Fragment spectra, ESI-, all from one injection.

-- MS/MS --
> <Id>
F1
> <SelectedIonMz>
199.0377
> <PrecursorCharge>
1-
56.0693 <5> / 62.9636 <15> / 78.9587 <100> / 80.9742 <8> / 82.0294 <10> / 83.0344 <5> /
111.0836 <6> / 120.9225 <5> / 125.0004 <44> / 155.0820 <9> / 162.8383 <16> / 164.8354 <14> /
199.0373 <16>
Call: Ion formula probably C5H12O6P-. RT = 176 s Energy setting: 35.
Peak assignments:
  78.9587: O3P-
  80.9742: H2O3P-
  125.0004: C2H6O4P-
  199.0373: C5H12O6P- precursor

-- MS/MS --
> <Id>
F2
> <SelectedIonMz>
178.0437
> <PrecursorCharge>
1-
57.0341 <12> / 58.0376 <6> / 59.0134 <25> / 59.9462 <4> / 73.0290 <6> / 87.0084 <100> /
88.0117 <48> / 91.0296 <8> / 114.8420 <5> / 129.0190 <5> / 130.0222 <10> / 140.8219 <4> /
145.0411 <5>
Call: Tentatively 2-keto-3-deoxy-d-gluconic acid, O=C(O)C(=O)CC(O)C(O)CO (C6H10O6, [M-H]-). The selected precursor is its M+1 isotope peak. RT = 180 s Energy setting: 35.

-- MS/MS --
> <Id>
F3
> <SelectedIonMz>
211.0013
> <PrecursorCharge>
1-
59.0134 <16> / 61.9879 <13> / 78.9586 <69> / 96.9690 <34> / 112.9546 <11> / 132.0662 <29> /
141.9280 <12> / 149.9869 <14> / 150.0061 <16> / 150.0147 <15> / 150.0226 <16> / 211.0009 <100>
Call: The ion is C5H8O7P-. RT = 180 s Energy setting: 35.

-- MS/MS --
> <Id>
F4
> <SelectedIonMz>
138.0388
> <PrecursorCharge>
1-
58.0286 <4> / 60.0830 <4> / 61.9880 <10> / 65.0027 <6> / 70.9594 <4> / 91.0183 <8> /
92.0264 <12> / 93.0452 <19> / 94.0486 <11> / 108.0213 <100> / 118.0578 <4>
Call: Ion formula probably C6H5N2O2-. The selected precursor is its M+1 isotope peak. The spectrum may be mixed. RT = 182 s Energy setting: 35.

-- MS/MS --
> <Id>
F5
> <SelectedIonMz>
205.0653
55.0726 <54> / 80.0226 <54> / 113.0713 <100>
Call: Likely formula C7H14N2O3S ([M-H]-, ion C7H13N2O3S-). RT = 184 s Energy setting: 35.
Peak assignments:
  113.0713: C5H9N2O-
Structure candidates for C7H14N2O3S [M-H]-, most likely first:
  Glycylmethionine, CSCCC(NC(=O)CN)C(=O)O, p=0.26
  Methionylglycine, CSCCC(N)C(=O)NCC(=O)O, p=0.12
  not listed, p=0.62

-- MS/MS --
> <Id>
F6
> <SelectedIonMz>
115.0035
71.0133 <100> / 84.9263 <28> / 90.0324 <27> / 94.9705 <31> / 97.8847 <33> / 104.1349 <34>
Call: Ion formula probably C4H3O4-. Some main peaks are unassigned, so the spectrum may be mixed. The spectrum may be mixed. RT = 230 s Energy setting: 35.

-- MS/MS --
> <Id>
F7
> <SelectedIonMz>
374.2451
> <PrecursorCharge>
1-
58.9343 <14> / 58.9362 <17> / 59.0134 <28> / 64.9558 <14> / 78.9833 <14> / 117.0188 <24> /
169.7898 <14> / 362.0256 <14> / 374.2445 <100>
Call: Ion formula probably C21H32N3O3-. Another ion of the same compound would help confirm this. RT = 239 s Energy setting: 35.

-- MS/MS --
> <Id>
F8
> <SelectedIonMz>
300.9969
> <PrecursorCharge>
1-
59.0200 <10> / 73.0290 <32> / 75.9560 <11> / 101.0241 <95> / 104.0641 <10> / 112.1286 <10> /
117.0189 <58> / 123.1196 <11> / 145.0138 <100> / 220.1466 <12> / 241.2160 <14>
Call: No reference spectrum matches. Formula candidates: C7H10O11P- (score 0.91, explains 58%). Top candidate: [M-H]- of C7H11O11P. If C7H10O11P-: peaks explained: 145.0138 C5H5O5-, 117.0189 C4H5O4-, 101.0241 C4H5O3-, 73.0290 C3H5O2-. RT = 293 s Energy setting: 35.

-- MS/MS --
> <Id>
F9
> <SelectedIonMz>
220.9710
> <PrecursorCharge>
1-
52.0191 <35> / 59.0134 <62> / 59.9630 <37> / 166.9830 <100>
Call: Likely inorganic or metal-containing ion. A better scan would help confirm this. RT = 315 s Energy setting: 35.

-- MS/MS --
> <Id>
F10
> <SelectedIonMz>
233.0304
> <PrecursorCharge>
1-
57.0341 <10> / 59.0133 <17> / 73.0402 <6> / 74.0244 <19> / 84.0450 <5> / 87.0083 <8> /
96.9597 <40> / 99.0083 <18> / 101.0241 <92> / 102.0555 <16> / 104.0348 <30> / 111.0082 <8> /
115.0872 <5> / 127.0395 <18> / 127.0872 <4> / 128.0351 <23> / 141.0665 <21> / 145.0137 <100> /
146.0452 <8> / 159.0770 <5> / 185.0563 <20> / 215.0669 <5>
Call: Ion formula probably C8H9O8-. Another ion of the same compound would help confirm this. RT = 366 s Energy setting: 35.
Peak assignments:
  57.0341: C3H5O-
  59.0133: C2H3O2-
  87.0083: C3H3O3-
  99.0083: C4H3O3-
  101.0241: C4H5O3-
  111.0082: C5H3O3-
  127.0395: C6H7O3-
  145.0137: C5H5O5-

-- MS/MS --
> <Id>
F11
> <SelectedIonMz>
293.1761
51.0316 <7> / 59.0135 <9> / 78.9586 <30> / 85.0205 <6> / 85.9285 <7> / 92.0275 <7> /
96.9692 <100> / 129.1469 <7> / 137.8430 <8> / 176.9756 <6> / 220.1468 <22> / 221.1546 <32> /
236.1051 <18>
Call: The ion is C17H25O4-. Some main peaks are unassigned, so the spectrum may be mixed. The spectrum may be mixed. RT = 404 s Energy setting: 35.

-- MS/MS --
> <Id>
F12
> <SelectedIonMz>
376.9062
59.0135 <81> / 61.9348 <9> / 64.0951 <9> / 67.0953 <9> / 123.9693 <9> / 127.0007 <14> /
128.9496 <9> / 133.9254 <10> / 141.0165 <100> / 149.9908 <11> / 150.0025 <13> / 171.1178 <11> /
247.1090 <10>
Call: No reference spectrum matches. Formula: undetermined. The spectrum may be mixed. RT = 434 s Energy setting: 35.

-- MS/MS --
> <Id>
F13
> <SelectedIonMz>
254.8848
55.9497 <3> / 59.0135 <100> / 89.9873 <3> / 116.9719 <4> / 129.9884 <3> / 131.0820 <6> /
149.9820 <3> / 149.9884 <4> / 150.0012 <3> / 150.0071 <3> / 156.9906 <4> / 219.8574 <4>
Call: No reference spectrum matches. Formula: undetermined. The spectrum may be mixed. RT = 524 s Energy setting: 35.

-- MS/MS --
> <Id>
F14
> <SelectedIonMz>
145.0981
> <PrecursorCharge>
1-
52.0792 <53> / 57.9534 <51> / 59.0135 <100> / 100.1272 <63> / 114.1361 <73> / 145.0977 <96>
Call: The ion is C6H13N2O2-. A better scan would help confirm this. Some main peaks are unassigned, so the spectrum may be mixed. The spectrum may be mixed. RT = 540 s Energy setting: 35.

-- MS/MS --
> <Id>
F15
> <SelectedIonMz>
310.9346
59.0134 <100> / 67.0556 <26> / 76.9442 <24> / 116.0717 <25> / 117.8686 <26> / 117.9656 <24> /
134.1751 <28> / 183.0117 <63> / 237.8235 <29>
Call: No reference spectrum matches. Formula: undetermined. The spectrum may be mixed. RT = 770 s Energy setting: 35.

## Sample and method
Species: Vibrio cholerae
Instrument: Thermo Fusion Orbitrap
Strain: N16961 background
Material: bacterial cells
Method: hilic neg
Run details: sample source: Bacterial origin; factor: mutanat
Dataset: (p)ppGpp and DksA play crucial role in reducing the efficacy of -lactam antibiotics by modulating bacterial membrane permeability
